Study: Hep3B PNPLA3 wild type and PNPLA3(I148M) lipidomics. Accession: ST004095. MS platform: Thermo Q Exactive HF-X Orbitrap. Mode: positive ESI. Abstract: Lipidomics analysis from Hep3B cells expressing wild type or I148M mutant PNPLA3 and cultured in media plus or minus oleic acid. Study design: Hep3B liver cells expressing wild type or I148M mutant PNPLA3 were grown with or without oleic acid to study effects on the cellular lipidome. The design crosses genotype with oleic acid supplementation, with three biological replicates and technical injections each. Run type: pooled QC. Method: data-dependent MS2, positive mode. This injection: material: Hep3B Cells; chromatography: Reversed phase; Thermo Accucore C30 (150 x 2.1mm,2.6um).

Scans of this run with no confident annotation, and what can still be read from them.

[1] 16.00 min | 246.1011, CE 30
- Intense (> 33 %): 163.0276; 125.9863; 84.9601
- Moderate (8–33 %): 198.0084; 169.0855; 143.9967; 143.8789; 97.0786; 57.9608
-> Reads as calcium adduct ion (CaC9H20NO4+).

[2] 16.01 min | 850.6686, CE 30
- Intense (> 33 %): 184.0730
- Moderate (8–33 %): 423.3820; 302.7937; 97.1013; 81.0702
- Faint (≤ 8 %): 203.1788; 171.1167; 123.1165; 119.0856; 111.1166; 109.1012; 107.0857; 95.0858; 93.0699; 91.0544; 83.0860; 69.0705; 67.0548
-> No annotation. The spectrum may be mixed.

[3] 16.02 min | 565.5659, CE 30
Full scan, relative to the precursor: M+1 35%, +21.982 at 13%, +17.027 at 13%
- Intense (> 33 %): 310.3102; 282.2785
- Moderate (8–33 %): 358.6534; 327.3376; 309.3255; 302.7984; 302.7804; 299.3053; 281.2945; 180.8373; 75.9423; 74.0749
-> Likely N-[2-(hexadecanoylamino)ethyl]octadecanamide, CCCCCCCCCCCCCCCCCC(=O)NCCNC(=O)CCCCCCCCCCCCCCC or a close isomer (C36H72N2O2, [M+H]+).

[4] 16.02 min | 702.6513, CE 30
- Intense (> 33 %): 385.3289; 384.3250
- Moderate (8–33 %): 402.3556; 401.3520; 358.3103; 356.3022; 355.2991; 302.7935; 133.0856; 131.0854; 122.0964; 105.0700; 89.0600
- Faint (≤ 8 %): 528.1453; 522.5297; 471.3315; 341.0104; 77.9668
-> Not annotated. The spectrum may be mixed.

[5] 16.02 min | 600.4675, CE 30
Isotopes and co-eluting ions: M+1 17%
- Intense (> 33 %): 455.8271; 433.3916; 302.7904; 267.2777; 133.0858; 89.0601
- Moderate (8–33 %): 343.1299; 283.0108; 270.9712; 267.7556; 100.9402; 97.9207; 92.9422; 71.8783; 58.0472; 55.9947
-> The ion is C30H66NO10+. Much of the strong signal is not assigned to this ion.

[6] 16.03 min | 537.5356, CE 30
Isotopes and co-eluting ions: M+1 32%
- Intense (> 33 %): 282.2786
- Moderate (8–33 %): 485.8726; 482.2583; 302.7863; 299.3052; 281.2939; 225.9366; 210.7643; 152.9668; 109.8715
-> Tentative composition C34H69N2O2+. This scan alone may not settle the call.

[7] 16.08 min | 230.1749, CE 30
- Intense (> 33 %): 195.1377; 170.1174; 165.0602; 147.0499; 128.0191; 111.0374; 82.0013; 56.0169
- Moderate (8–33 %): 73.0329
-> The ion is C12H24NO3+. Much of the strong signal is not assigned to this ion. The spectrum may be mixed.

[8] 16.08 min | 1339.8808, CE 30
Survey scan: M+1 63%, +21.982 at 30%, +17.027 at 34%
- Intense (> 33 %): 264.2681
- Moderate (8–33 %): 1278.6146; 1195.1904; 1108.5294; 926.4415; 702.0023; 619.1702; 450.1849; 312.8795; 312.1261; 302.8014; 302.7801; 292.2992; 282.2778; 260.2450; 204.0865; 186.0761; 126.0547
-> Likely formula C68H126N2O23 ([M+H]+, ion C68H127N2O23+).

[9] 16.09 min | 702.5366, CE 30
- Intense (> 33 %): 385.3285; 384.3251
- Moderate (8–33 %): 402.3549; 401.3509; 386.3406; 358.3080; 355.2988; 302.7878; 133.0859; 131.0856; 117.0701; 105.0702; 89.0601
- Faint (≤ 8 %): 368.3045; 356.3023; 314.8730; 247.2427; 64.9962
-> Unknown. The spectrum may be mixed.

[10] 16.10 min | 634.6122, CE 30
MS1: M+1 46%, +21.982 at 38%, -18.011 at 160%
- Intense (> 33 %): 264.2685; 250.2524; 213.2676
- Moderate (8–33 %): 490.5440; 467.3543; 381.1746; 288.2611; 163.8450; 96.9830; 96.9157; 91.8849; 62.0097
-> Tentative composition C41H80NO3+. Much of the strong signal is not assigned to this ion.

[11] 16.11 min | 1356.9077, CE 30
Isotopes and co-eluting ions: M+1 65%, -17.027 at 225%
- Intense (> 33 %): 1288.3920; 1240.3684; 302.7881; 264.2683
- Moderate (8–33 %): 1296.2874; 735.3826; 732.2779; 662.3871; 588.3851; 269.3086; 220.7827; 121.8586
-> Tentative composition C68H130N3O23+. Another ion of the same compound would help confirm this. Much of the strong signal is not assigned to this ion.

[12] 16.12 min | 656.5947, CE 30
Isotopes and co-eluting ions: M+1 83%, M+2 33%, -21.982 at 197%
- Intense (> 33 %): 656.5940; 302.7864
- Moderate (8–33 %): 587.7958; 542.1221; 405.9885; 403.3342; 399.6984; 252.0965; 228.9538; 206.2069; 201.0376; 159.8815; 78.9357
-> Tentative composition C41H79NNaO3+. Another ion of the same compound would help confirm this. Much of the strong signal is not assigned to this ion.

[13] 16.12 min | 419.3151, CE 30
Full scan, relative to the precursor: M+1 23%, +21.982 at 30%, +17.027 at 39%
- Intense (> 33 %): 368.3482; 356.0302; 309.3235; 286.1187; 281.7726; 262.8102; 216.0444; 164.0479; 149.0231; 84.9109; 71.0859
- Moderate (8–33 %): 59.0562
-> Tentative composition C26H43O4+. Much of the strong signal is not assigned to this ion.

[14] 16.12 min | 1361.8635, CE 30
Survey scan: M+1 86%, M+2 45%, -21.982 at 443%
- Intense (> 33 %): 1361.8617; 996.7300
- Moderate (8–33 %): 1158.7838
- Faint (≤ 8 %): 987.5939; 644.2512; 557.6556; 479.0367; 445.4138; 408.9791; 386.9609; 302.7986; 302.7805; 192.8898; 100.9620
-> Tentative composition C68H126N2NaO23+. Another ion of the same compound would help confirm this.

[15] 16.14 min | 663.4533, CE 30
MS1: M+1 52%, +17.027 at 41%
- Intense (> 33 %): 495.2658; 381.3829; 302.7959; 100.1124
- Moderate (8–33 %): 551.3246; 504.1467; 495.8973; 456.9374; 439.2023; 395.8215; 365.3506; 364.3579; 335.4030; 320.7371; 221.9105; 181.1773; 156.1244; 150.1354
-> Not annotated.
